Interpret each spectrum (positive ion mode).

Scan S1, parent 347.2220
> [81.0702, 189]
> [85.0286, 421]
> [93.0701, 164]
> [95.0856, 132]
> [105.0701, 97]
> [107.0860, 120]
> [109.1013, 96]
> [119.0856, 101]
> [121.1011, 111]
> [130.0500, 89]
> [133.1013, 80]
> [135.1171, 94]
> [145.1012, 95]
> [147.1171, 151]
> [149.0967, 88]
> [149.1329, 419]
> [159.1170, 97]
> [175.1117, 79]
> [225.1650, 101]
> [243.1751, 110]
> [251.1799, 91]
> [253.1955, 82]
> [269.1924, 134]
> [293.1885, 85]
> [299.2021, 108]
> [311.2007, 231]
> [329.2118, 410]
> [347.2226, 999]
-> Likely formula C21H30O4 ([M+H]+, ion C21H31O4+). Class: Steroids and steroid derivatives. Confidence 0.70. tR 3.3 min.
Possible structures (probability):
Tetrahydrocortisone, CC12CCC(O)CC1CCC1C2C(=O)CC2(C)C1CCC2(O)C(=O)CO as [M+H-H2O]+ 19%
CC12CCCC=C1CCC1C2C(=O)CC2(C)C1CCC2(O)C(=O)CO as [M+H]+ 9%
21-hydroxy-5beta-pregnane-3,11,20-trione, CC12CC(=O)C3C(CCC4CC(=O)CCC43C)C1CCC2C(=O)CO as [M+H]+ 6%
other 66%

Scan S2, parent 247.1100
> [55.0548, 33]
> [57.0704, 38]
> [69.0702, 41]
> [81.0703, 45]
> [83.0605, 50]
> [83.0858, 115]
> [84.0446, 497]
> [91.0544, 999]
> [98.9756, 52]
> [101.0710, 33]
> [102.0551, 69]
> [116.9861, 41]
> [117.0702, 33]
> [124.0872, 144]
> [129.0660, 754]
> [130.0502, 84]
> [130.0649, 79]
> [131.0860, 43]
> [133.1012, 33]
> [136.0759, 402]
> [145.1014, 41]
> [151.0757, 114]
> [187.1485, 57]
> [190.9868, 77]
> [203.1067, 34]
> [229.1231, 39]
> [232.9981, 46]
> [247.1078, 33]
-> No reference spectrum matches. Ranked ion formulas (unconfirmed): C10H19N2O3S+ 0.29. Fragments with one fitting formula: 130.0502 C5H8NO3+, 129.0660 C5H9N2O2+, 102.0551 C4H8NO2+, 91.0544 C7H7+, 84.0446 C4H6NO+, 83.0858 C6H11+, 83.0605 C4H7N2+. tR 3.7 min.

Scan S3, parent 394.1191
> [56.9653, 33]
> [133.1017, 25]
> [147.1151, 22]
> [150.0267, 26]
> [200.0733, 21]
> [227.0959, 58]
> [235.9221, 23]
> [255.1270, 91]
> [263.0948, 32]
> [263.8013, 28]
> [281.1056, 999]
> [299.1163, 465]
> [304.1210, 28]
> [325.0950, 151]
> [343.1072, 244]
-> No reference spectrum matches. No confident formula. tR 4.6 min.

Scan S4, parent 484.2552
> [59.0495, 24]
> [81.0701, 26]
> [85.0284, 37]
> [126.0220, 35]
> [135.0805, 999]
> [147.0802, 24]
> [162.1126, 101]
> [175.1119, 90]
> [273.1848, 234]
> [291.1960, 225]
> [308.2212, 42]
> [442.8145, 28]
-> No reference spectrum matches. Ranked ion formulas (unconfirmed): C24H38NO9+ 0.82; C25H42NO4S2+ 0.11. Top candidate: [M+NH4]+ of C24H34O9. tR 4.7 min.

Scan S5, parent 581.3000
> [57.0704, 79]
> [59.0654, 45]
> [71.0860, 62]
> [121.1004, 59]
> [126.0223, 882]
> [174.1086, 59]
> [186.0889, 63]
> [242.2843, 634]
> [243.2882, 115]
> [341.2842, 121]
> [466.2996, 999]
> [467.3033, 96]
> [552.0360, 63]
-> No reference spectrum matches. No confident formula. Fragments with one fitting formula: 71.0860 C5H11+, 57.0704 C4H9+. tR 5.3 min.

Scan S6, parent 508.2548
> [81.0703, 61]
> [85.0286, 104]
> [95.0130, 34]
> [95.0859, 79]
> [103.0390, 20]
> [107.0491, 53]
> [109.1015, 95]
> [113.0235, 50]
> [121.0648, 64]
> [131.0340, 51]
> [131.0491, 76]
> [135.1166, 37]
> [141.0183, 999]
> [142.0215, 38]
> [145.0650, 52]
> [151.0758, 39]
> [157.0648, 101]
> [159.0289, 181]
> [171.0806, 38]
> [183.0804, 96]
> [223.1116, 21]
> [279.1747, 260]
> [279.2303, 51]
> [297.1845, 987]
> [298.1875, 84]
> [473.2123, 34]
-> Peaks explained: 297.1845 C20H25O2+, 279.1747 C20H23O+, 141.0183 C6H5O4+. Likely formula C26H34O9 ([M+NH4]+, ion C26H38NO9+). Confidence 0.74. tR 4.0 min.

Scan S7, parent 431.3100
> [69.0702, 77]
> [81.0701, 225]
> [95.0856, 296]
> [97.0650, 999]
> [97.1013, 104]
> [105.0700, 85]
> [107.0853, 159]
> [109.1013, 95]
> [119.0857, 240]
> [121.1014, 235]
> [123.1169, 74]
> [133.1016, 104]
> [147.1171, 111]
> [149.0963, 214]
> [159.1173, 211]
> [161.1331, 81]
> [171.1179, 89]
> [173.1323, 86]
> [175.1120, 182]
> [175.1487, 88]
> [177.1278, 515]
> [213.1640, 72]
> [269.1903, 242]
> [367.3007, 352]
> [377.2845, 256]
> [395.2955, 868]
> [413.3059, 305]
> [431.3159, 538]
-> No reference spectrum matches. No confident formula. Fragments with one fitting formula: 159.1173 C12H15+, 147.1171 C11H15+, 121.1014 C9H13+, 119.0857 C9H11+, 107.0853 C8H11+, 97.0650 C6H9O+, 95.0856 C7H11+, 81.0701 C6H9+. tR 4.6 min.

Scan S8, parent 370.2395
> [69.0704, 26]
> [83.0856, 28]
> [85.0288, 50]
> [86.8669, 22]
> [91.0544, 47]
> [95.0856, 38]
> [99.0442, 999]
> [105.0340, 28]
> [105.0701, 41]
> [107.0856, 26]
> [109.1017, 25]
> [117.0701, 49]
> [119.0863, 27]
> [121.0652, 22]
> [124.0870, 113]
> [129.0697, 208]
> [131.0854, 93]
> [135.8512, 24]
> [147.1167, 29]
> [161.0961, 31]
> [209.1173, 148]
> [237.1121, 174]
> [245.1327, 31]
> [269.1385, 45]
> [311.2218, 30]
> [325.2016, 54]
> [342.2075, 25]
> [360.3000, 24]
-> Tentative composition C23H32NO3+. A better scan would help confirm this. Confidence 0.85. tR 5.1 min.

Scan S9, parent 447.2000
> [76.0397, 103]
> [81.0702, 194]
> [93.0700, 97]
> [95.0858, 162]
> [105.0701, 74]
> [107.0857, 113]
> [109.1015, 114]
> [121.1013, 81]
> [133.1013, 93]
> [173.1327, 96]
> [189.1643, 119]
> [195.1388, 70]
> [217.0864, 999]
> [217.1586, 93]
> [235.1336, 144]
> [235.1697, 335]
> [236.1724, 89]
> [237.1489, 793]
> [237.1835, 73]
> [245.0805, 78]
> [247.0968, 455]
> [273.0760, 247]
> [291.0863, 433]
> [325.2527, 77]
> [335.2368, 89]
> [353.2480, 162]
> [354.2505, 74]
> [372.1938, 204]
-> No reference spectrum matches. No confident formula. Fragments with one fitting formula: 173.1327 C13H17+, 133.1013 C10H13+, 109.1015 C8H13+, 107.0857 C8H11+, 95.0858 C7H11+, 93.0700 C7H9+, 81.0702 C6H9+, 76.0397 C2H6NO2+. tR 3.7 min.

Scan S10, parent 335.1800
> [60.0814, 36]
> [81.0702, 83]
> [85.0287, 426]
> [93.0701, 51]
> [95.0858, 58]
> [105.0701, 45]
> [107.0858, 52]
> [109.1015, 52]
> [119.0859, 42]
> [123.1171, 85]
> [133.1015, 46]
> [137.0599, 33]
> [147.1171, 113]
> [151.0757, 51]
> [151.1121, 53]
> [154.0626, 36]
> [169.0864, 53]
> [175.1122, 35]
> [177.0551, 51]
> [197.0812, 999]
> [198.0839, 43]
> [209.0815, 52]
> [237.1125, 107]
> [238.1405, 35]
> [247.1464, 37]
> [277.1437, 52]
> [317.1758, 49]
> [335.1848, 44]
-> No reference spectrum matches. No confident formula. Fragments with one fitting formula: 151.1121 C10H15O+, 147.1171 C11H15+, 123.1171 C9H15+, 109.1015 C8H13+, 107.0858 C8H11+, 95.0858 C7H11+, 85.0287 C4H5O2+, 81.0702 C6H9+. tR 3.4 min.

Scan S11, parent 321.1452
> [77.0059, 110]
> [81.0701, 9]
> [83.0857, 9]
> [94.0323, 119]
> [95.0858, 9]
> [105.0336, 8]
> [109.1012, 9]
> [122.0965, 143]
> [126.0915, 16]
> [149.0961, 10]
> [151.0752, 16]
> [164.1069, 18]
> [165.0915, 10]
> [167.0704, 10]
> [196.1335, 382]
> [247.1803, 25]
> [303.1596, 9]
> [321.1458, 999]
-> Tentative composition C16H21N2O5+. The call may need more than this one scan. Confidence 0.66. tR 4.2 min.

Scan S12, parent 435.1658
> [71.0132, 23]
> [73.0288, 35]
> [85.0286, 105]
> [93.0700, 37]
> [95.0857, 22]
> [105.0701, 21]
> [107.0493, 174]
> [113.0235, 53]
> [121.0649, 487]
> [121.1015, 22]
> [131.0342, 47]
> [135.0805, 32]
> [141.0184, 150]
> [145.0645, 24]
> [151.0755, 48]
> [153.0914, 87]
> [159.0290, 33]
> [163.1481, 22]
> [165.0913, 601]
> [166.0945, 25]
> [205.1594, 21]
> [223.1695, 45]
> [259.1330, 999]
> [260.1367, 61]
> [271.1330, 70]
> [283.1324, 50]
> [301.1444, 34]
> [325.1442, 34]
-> Likely formula C22H26O9 ([M+H]+, ion C22H27O9+). Confidence 0.79. tR 3.7 min.

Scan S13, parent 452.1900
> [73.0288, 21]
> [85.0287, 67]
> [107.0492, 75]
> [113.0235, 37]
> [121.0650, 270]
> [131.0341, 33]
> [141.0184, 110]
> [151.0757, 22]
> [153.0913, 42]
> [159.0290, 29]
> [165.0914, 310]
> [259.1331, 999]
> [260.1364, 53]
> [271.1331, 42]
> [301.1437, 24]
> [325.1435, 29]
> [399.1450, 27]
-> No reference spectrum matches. Ranked ion formulas (unconfirmed): C22H30NO9+ 0.14. Fragments with one fitting formula: 85.0287 C4H5O2+. tR 3.7 min.

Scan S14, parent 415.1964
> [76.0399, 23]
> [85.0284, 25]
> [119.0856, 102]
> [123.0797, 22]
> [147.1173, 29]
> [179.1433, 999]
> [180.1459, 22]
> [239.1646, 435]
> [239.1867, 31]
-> Fragment formulas: 239.1646 C14H23O3+, 179.1433 C12H19O+, 119.0856 C9H11+. Tentative composition C20H31O9+. Confidence 0.54. tR 4.5 min.

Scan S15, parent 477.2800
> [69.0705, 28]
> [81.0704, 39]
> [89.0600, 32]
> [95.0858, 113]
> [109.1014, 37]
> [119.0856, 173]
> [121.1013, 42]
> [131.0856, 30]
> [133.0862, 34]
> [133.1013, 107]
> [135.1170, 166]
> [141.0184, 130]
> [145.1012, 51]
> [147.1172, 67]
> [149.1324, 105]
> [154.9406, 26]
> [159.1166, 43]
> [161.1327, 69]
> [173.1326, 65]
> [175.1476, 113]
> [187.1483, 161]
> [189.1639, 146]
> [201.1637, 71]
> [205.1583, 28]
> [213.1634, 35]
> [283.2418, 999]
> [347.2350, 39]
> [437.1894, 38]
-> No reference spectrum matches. Ranked ion formulas (unconfirmed): C34H37O2+ 0.59; C22H41N2O9+ 0.21. Fragments with one fitting formula: 173.1326 C13H17+, 161.1327 C12H17+, 149.1324 C11H17+, 147.1172 C11H15+, 135.1170 C10H15+, 133.1013 C10H13+, 119.0856 C9H11+, 95.0858 C7H11+. tR 4.8 min.

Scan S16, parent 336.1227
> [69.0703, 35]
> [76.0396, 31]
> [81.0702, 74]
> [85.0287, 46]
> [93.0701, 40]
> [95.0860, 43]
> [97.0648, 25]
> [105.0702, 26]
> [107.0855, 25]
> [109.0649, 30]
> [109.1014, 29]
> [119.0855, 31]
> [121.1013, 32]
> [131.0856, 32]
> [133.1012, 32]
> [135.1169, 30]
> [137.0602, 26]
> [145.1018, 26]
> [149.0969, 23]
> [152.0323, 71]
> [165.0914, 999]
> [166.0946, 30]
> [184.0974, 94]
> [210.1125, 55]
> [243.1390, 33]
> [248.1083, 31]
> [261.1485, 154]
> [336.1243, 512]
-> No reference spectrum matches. Ranked ion formulas (unconfirmed): C20H18NO4+ 0.51; C12H22N3O6S+ 0.20. Fragments with one fitting formula: 81.0702 C6H9+. tR 3.4 min.

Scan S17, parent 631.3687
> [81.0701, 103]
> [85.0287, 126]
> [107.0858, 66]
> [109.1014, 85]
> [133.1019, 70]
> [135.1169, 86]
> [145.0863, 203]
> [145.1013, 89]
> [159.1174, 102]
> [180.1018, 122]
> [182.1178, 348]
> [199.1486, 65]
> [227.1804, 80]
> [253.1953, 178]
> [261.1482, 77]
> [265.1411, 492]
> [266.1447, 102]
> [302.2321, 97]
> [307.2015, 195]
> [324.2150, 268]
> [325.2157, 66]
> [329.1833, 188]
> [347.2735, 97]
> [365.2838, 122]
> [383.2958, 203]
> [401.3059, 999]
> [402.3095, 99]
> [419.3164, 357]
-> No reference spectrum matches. No confident formula. Fragments with one fitting formula: 159.1174 C12H15+, 145.1013 C11H13+, 145.0863 C7H13O3+, 135.1169 C10H15+, 133.1019 C10H13+, 109.1014 C8H13+, 85.0287 C4H5O2+, 81.0701 C6H9+. tR 3.5 min.

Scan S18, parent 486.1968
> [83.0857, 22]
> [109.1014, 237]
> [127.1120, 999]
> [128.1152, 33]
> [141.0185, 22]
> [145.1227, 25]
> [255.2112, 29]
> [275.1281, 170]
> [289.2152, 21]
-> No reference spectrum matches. Ranked ion formulas (unconfirmed): C22H32NO11+ 0.69; C20H33NNaO11+ 0.13. Top candidate: [M+NH4]+ of C22H28O11. Under C22H32NO11+: peaks explained: 275.1281 C16H19O4+, 127.1120 C8H15O+, 109.1014 C8H13+. tR 3.3 min.

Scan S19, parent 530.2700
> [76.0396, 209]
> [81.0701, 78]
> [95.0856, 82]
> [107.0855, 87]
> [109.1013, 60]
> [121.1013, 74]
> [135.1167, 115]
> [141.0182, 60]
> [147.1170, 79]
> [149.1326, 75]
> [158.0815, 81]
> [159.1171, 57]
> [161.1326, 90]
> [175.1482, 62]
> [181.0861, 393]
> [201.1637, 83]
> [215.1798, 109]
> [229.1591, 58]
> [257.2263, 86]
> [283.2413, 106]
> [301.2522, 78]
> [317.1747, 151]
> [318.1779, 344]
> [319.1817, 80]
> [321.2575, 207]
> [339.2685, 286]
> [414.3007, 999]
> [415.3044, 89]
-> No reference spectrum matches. Ranked ion formulas (unconfirmed): C26H45NO6PS+ 0.13. Fragments with one fitting formula: 161.1326 C12H17+, 158.0815 C7H12NO3+, 147.1170 C11H15+, 135.1167 C10H15+, 107.0855 C8H11+, 95.0856 C7H11+, 81.0701 C6H9+, 76.0396 C2H6NO2+. tR 3.9 min.

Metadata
Organism: Homo sapiens
MS platform: Q Exactive
Preparation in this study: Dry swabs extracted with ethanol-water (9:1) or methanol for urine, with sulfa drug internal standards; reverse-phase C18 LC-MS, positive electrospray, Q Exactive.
Extract: methanol
Material: urine
Method: C18 positive ESI, Q Exactive
Clinical group: healthy
Data set: Amerindians UrbanizationGradient
MassIVE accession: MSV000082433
